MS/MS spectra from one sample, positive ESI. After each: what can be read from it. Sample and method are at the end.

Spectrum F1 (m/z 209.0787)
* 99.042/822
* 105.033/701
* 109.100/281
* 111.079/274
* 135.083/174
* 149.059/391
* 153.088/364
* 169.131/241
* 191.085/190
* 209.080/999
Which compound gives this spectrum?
By mass alone: 109.100 C8H13+. tR 2.8 min.

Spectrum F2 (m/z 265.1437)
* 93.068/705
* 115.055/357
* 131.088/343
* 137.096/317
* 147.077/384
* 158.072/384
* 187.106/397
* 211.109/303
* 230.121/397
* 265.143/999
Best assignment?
Main product ions: 137.096 C9H13O+, 115.055 C9H7+. Ion C15H21O4+, likely [M+H]+ of C15H20O4; structure open. Some main peaks are unassigned, so the spectrum may be mixed. tR 2.8 min.

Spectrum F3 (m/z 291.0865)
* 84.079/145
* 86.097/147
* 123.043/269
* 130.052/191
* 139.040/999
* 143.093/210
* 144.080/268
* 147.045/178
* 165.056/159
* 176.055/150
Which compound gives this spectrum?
By mass alone: 144.080 C10H10N+, 139.040 C7H7O3+, 86.097 C5H12N+. tR 2.7 min.

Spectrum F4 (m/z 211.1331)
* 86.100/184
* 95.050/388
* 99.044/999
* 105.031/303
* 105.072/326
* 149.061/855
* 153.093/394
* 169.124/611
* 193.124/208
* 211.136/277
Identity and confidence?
Composition C12H19O3+; not identified further. A better scan would help confirm this. tR 2.8 min.

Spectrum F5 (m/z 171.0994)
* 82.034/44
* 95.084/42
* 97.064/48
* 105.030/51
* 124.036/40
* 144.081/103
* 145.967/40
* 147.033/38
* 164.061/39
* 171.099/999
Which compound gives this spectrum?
Unknown. tR 2.8 min.

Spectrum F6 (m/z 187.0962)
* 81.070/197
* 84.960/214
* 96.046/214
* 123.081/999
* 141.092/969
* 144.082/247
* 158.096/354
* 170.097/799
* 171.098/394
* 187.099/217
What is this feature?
Losses from the precursor: CH2O2 + H2O to 123.081. Main product ions: 123.081 C8H11O+, 81.070 C6H9+. Ion C9H15O4+, likely [M+H]+ of C9H14O4; structure open. Some main peaks are unassigned, so the spectrum may be mixed. tR 2.8 min.

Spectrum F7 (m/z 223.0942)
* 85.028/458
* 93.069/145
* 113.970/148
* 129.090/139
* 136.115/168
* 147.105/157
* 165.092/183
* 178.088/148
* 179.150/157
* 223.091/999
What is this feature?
By mass alone: 85.028 C4H5O2+. tR 2.7 min.

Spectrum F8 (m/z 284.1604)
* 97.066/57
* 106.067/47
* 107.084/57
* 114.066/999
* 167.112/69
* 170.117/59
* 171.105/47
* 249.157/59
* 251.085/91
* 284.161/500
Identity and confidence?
By mass alone: 114.066 C4H8N3O+, 97.066 C6H9O+. tR 2.8 min.

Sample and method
Species: Homo sapiens
Mass spectrometer: maXis
Treatment: antibiotic use within <1 month
Extract: 90% EtOH
Material: stool
Clinical group: born by C-section
Study: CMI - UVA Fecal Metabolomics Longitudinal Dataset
Keywords: CMI, GNPS, Fecal, Metabolomics
Accession: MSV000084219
